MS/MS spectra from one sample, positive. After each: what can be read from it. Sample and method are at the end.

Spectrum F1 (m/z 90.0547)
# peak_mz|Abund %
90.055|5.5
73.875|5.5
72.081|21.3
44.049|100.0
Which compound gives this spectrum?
Likely formula C3H7NO2 ([M+H]+, ion C3H8NO2+). RT = 9.6 min Collision energy 50.
Assigned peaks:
44.049 = C2H6N+ (CH2O2 lost)
90.055 = C3H8NO2+ precursor
Chance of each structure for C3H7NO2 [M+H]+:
Alanine, CC(N)C(=O)O (0.34)
Sarcosine, CNCC(=O)O (0.03)
beta-Alanine, NCCC(=O)O (0.03)
none of these (0.60)

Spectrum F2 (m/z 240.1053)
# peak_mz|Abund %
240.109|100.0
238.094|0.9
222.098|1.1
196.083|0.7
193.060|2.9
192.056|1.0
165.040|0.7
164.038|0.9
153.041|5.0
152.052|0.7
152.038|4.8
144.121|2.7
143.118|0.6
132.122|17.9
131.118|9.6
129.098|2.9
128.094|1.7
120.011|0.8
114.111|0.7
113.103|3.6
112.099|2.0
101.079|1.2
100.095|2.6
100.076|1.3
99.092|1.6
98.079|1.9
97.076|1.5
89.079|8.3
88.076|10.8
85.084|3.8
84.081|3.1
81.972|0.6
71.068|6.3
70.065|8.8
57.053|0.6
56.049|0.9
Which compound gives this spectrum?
Low-mass fragments fit 100.076 C5H10NO+, 88.076 C4H10NO+, 84.081 C5H10N+, 70.065 C4H8N+, 56.049 C3H6N+. The spectrum may be mixed. RT = 9.6 min Collision energy 50.

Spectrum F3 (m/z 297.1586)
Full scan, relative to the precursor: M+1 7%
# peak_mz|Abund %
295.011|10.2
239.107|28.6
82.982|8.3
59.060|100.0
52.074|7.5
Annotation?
Ion formula probably C18H21N2O2+. This scan alone may not settle the call. RT = 9.6 min Collision energy 50.
Assigned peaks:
59.060 = C2H7N2+
239.107 = C16H15O2+ (C2H6N2 lost)

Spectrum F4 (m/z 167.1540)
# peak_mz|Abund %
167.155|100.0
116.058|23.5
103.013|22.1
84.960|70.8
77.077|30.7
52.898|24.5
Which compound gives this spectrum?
Ion formula probably C10H19N2+. Some main peaks are unassigned, so the spectrum may be mixed. The spectrum may be mixed. RT = 9.6 min Collision energy 50.

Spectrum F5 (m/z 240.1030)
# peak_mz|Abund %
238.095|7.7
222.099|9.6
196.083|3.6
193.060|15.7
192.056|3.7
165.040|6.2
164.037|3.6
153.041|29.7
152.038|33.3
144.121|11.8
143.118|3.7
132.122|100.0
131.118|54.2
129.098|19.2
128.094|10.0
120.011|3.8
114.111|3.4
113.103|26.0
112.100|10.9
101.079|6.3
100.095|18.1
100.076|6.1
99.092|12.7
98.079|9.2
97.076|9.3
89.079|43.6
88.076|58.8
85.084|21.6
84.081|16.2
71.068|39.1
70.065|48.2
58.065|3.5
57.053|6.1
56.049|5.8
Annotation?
Low-mass fragments fit 131.118 C6H15N2O+, 100.076 C5H10NO+, 99.092 C5H11N2+, 88.076 C4H10NO+, 84.081 C5H10N+, 70.065 C4H8N+, 56.049 C3H6N+. The spectrum may be mixed. RT = 9.6 min Collision energy 50.

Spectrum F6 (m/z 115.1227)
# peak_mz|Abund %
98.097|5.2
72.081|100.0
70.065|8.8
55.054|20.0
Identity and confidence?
Likely formula C6H14N2 ([M+H]+, ion C6H15N2+). RT = 9.6 min Collision energy 50.
Assigned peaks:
55.054 = C4H7+ (C2H8N2 lost)
70.065 = C4H8N+ (C2H7N lost)
72.081 = C4H10N+ (C2H5N lost)
98.097 = C6H12N+ (NH3 lost)
Chance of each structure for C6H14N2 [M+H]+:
2,4,5-trimethylimidazolidine, CC1NC(C)C(C)N1 (0.05)
2-methyl-1,3-diazepane, CC1NCCCCN1 (0.04)
N'-ethenylbutane-1,4-diamine, C=CNCCCCN (0.04)
2-(aziridin-1-yl)-2-methylpropan-1-amine, CC(C)(CN)N1CC1 (0.03)
none of these (0.84)

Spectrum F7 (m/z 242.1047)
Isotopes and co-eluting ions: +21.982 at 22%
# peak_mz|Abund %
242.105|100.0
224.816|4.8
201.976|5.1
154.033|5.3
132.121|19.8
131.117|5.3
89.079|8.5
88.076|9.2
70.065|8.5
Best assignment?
Low-mass fragments fit 88.076 C4H10NO+, 70.065 C4H8N+. RT = 9.6 min Collision energy 50.

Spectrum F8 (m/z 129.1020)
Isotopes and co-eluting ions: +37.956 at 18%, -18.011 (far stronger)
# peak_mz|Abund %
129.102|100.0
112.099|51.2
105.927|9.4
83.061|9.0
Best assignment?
Likely formula C6H12N2O ([M+H]+, ion C6H13N2O+). RT = 9.6 min Collision energy 50.
Assigned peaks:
83.061 = C4H7N2+ (C2H6O lost)
129.102 = C6H13N2O+ precursor
Chance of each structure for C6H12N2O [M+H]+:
N-(3,4,5,6-tetrahydro-2H-azepin-7-yl)hydroxylamine, ONC1=NCCCCC1 (0.28)
none of these (0.72)

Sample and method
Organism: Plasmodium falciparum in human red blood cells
Mass spectrometer: Thermo Orbitrap Exploris 240
Material: red blood cells
Time: 12 h
Treatment: vehicle (DMSO)
Health: infected
Strain: PfD7-GFP
Run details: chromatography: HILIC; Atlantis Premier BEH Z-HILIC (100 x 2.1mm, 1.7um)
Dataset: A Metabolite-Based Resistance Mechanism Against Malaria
